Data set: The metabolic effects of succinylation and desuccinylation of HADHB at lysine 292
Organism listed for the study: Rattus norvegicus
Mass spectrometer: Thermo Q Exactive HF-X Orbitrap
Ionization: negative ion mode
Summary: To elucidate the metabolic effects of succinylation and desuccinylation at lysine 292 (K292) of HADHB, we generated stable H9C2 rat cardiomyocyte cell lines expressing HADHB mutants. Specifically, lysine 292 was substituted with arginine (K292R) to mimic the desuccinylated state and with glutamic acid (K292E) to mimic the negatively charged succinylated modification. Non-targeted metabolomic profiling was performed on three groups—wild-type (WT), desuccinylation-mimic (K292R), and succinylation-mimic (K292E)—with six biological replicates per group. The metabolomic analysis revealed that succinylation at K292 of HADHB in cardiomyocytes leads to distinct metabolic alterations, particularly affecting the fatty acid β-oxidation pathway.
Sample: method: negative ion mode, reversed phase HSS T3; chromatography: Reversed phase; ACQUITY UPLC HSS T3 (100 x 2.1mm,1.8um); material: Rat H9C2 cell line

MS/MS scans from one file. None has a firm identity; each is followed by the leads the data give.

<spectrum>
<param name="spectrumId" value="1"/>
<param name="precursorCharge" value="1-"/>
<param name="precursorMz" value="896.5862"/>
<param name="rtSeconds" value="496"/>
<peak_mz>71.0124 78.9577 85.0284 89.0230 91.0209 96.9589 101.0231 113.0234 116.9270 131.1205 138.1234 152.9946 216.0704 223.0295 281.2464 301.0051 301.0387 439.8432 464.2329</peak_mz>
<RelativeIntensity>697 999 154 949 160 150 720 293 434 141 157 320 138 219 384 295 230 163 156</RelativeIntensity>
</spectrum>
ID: Likely the lipid Hex2Cer 34:1;O2 (C46H87NO13, [M+Cl]-). This ion alone may not settle the call.
Peaks:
  71.0124: C3H3O2-
  78.9577: CClO2-
  85.0284: C4H5O2-
  89.0230: C3H5O3-
  101.0231: C4H5O3-
  113.0234: C5H5O3-
  216.0704: C5H14NO8-
  223.0295: C15H8Cl-
  281.2464: C18H33O2-
  301.0387: C8H13O12-

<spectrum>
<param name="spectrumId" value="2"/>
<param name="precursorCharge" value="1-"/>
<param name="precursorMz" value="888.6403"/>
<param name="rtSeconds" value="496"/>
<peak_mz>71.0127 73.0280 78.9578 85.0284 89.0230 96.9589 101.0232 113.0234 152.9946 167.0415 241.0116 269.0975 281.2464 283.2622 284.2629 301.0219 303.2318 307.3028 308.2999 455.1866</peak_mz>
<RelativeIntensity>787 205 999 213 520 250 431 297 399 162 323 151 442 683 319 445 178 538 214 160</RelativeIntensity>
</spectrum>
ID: Tentative composition C48H90NO13-.
Peaks:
  71.0127: C3H3O2-
  85.0284: C4H5O2-
  89.0230: C3H5O3-
  101.0232: C4H5O3-
  113.0234: C5H5O3-
  281.2464: C18H33O2-
  283.2622: C18H35O2-
  303.2318: C20H31O2-

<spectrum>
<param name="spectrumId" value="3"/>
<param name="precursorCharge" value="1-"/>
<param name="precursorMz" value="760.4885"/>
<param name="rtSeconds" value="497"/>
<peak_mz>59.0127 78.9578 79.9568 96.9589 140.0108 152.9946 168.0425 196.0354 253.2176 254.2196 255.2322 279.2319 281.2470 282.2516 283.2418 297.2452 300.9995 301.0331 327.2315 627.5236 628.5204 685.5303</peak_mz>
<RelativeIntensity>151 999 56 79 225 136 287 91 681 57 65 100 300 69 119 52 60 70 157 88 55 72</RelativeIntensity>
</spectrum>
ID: Tentative composition C43H71NO8P-.
Peaks:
  59.0127: C2H3O2-
  78.9578: O3P-
  140.0108: C2H7NO4P-
  168.0425: C4H11NO4P-
  255.2322: C16H31O2-
  279.2319: C18H31O2-
  281.2470: C18H33O2-
  283.2418: C21H31-
  327.2315: C22H31O2-

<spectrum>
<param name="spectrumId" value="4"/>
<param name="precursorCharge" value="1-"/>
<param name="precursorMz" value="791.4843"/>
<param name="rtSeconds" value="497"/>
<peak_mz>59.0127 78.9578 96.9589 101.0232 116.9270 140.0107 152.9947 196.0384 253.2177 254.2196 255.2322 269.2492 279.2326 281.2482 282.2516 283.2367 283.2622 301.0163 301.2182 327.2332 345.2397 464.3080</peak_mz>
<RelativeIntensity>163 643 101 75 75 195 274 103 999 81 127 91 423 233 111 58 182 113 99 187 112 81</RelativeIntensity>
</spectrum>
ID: No formula scored well. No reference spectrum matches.

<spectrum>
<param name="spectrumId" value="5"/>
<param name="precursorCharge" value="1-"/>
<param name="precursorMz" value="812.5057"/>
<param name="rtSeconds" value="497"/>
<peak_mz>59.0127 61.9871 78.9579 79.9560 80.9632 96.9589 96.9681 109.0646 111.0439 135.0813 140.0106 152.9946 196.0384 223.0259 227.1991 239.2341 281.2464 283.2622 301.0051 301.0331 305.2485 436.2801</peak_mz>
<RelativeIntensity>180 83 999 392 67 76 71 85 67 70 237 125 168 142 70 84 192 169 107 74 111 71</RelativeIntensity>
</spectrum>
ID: No formula scored well. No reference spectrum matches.

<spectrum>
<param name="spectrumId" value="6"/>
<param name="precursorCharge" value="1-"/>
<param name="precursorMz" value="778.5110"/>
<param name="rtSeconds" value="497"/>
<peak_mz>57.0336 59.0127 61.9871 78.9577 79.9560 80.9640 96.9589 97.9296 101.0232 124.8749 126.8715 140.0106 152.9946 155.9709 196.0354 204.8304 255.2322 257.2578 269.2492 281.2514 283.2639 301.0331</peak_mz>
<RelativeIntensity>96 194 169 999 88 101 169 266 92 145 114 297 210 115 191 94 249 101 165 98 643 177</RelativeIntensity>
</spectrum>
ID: No formula scored well. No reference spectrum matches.

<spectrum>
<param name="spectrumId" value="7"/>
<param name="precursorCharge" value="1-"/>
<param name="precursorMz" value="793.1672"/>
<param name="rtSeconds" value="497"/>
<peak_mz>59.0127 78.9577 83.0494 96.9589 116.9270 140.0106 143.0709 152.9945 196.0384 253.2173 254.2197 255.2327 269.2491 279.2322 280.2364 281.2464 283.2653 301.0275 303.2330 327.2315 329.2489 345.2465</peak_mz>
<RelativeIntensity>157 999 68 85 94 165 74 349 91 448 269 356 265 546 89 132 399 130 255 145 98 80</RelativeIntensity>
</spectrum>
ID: No formula scored well. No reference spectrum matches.

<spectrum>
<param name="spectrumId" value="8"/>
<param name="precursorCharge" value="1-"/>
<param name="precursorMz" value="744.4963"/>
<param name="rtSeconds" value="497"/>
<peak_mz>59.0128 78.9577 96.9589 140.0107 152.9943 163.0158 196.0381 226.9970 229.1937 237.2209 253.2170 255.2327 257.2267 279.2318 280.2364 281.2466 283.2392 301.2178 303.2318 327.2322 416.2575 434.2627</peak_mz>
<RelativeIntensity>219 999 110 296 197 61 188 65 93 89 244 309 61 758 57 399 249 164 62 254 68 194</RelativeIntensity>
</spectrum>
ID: Tentative composition C43H71NO7P-. This ion alone may not settle the call.
Peaks:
  59.0128: C2H3O2-
  78.9577: O3P-
  140.0107: C2H7NO4P-
  163.0158: C5H8O4P-
  229.1937: C17H25-
  237.2209: C16H29O-
  257.2267: C19H29-
  279.2318: C18H31O2-
  281.2466: C18H33O2-
  303.2318: C20H31O2-
  327.2322: C22H31O2-
  434.2627: C21H41NO6P-

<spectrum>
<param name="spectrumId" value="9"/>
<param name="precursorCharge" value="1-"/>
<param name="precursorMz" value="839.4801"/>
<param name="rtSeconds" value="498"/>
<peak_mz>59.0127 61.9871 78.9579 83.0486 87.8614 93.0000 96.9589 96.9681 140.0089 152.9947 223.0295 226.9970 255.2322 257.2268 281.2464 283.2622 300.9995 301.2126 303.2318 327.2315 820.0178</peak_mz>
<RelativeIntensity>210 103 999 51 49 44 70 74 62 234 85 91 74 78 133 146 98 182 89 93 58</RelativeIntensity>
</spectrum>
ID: Tentative composition C46H73NaO10P-. This ion alone may not settle the call.
Peaks:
  59.0127: C2H3O2-
  78.9579: O3P-
  96.9681: H2O4P-
  255.2322: C16H31O2-
  257.2268: C19H29-
  281.2464: C18H33O2-
  283.2622: C18H35O2-
  301.2126: C18H30NaO2-
  303.2318: C20H31O2-
  327.2315: C22H31O2-

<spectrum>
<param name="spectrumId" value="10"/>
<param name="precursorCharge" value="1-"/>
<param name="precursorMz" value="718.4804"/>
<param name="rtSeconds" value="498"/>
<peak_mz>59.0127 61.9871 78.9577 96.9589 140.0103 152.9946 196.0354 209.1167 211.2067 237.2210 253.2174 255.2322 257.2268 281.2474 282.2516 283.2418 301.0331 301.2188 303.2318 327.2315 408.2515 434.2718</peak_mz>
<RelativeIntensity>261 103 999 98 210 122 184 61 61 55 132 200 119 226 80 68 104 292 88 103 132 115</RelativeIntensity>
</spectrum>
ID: Tentative composition C41H69NO7P-.
Peaks:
  59.0127: C2H3O2-
  78.9577: O3P-
  140.0103: C2H7NO4P-
  209.1167: C12H17O3-
  237.2210: C16H29O-
  255.2322: C16H31O2-
  257.2268: C19H29-
  281.2474: C18H33O2-
  283.2418: C21H31-
  303.2318: C20H31O2-
  327.2315: C22H31O2-
  408.2515: C26H34NO3-

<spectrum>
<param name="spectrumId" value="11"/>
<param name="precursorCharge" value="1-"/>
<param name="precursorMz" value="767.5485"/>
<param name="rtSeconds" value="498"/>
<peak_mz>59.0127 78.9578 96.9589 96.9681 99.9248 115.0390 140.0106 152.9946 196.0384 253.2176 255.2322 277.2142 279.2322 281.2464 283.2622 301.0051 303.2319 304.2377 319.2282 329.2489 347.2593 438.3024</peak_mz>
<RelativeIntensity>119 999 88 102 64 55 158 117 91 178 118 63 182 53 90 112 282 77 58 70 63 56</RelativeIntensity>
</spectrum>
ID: No formula scored well. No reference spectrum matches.

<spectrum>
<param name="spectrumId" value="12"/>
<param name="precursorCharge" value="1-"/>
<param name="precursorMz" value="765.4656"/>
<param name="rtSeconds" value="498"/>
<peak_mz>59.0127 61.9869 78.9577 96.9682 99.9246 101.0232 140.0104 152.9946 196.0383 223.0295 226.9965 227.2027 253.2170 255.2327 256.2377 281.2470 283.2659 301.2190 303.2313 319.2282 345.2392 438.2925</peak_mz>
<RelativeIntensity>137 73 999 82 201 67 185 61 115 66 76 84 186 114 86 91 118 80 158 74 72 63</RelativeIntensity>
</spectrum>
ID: No formula scored well. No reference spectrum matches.

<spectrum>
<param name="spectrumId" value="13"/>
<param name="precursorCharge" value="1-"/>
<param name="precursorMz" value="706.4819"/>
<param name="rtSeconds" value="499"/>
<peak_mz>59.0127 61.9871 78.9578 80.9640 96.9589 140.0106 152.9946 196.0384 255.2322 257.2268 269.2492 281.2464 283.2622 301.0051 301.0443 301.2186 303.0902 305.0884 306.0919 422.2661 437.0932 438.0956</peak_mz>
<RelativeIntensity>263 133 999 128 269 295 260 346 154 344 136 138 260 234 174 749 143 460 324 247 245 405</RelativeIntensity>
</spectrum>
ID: Tentative composition C40H69NO7P-.

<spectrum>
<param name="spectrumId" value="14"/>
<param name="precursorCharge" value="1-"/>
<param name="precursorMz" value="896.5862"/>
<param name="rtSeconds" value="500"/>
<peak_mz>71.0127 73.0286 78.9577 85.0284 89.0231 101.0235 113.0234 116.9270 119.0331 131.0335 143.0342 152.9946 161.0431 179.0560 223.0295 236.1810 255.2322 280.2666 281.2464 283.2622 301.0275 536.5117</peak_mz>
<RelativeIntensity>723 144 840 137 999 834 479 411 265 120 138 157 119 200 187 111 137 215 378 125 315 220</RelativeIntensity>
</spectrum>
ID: Likely the lipid Hex2Cer 34:1;O2 (C46H87NO13, [M+Cl]-). This ion alone may not settle the call.
Peaks:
  71.0127: C3H3O2-
  73.0286: C3H5O2-
  78.9577: CClO2-
  85.0284: C4H5O2-
  89.0231: C3H5O3-
  101.0235: C4H5O3-
  113.0234: C5H5O3-
  131.0335: C5H7O4-
  143.0342: C6H7O4-
  223.0295: C15H8Cl-
  255.2322: C16H31O2-
  281.2464: C18H33O2-
  283.2622: C18H35O2-

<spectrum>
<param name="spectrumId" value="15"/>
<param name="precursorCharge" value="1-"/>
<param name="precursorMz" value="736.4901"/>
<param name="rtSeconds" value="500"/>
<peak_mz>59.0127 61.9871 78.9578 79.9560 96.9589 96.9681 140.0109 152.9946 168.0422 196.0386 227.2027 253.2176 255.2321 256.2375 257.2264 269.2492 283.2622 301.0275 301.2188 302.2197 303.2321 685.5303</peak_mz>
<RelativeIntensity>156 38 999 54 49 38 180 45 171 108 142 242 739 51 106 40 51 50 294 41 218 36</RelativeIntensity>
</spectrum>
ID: C41H71NO8P-; most likely C41H72NO8P as [M-H]-. No structure assigned. Likely class: Glycerophospholipids.
Peaks:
  59.0127: C2H3O2-
  78.9578: O3P-
  140.0109: C2H7NO4P-
  168.0422: C4H11NO4P-
  255.2321: C16H31O2-
  257.2264: C19H29-
  283.2622: C18H35O2-
  303.2321: C20H31O2-

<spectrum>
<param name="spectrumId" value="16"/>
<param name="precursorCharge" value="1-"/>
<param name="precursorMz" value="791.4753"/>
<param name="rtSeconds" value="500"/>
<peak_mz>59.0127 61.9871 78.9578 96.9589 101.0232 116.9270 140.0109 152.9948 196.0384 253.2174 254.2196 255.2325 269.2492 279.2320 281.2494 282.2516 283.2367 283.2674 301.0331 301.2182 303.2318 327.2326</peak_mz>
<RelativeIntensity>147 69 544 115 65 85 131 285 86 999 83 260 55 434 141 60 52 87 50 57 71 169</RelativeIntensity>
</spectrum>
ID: No formula scored well. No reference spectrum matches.

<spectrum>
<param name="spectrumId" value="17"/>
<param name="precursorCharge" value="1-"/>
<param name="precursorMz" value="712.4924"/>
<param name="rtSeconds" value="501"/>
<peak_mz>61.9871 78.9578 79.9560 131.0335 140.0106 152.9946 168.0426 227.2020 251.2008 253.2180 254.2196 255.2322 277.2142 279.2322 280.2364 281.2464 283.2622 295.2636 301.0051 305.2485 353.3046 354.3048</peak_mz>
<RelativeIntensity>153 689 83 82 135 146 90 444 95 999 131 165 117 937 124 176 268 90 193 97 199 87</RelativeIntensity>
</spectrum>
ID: The ion is C39H71NO8P-.
Peaks:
  78.9578: O3P-
  131.0335: C5H7O4-
  140.0106: C2H7NO4P-
  168.0426: C4H11NO4P-
  251.2008: C16H27O2-
  255.2322: C16H31O2-
  277.2142: C18H29O2-
  279.2322: C18H31O2-
  281.2464: C18H33O2-
  283.2622: C18H35O2-
  353.3046: C22H41O3-

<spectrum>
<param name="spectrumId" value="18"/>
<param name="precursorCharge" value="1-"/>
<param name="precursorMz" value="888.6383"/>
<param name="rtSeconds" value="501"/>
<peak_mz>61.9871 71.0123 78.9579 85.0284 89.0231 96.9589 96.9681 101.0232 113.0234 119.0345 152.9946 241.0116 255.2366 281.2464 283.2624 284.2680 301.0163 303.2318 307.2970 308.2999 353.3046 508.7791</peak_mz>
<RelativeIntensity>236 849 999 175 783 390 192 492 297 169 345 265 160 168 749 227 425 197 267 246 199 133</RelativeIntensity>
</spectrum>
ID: Tentative composition C48H90NO13-.
Peaks:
  85.0284: C4H5O2-
  89.0231: C3H5O3-
  101.0232: C4H5O3-
  113.0234: C5H5O3-
  119.0345: C4H7O4-
  281.2464: C18H33O2-
  283.2624: C18H35O2-
  303.2318: C20H31O2-
  307.2970: C21H39O-
  353.3046: C22H41O3-

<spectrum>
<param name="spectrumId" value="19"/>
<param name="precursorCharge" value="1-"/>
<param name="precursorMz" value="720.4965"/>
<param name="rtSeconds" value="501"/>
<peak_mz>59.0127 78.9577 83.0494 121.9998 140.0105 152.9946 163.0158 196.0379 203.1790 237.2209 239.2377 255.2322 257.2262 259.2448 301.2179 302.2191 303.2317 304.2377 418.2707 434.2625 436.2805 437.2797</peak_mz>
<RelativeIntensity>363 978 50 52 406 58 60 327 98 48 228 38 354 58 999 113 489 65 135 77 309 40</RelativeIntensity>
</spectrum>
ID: The ion is C41H71NO7P-. Likely class: Glycerophospholipids.
Peaks:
  59.0127: C2H3O2-
  78.9577: O3P-
  83.0494: C5H7O-
  121.9998: C2H5NO3P-
  140.0105: C2H7NO4P-
  163.0158: C5H8O4P-
  203.1790: C15H23-
  237.2209: C16H29O-
  257.2262: C19H29-
  303.2317: C20H31O2-
  418.2707: C21H41NO5P-
  434.2625: C21H41NO6P-
  436.2805: C21H43NO6P-

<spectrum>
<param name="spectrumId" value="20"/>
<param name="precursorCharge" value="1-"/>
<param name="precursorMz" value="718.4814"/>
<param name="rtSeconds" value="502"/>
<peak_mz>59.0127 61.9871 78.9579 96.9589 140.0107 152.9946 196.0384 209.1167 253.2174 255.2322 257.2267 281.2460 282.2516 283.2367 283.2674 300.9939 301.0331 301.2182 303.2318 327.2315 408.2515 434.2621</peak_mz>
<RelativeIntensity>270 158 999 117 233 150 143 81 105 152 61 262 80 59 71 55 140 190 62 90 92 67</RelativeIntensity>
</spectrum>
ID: Tentative composition C41H69NO7P-.
Peaks:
  59.0127: C2H3O2-
  78.9579: O3P-
  140.0107: C2H7NO4P-
  209.1167: C12H17O3-
  255.2322: C16H31O2-
  257.2267: C19H29-
  281.2460: C18H33O2-
  303.2318: C20H31O2-
  327.2315: C22H31O2-
  408.2515: C26H34NO3-

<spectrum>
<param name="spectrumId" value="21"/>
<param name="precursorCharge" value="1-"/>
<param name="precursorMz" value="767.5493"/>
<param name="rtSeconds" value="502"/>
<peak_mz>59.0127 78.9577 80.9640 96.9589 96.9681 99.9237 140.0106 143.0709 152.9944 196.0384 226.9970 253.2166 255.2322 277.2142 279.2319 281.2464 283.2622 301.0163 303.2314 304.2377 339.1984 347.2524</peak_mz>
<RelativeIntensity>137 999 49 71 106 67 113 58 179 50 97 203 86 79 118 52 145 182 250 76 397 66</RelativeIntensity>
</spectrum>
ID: No formula scored well. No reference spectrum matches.

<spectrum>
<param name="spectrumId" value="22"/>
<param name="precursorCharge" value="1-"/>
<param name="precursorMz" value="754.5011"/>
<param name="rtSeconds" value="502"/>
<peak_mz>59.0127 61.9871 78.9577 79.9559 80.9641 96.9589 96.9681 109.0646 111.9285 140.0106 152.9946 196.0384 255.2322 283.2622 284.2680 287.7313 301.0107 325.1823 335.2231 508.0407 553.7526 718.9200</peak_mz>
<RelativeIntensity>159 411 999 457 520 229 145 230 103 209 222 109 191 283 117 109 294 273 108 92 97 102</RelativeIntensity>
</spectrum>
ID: Tentative composition C41H73NO9P-. This ion alone may not settle the call.
Peaks:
  59.0127: C2H3O2-
  78.9577: O3P-
  96.9681: H2O4P-
  109.0646: C7H9O-
  140.0106: C2H7NO4P-
  255.2322: C16H31O2-
  283.2622: C18H35O2-
  325.1823: C24H23N-•
  335.2231: C23H29NO-•
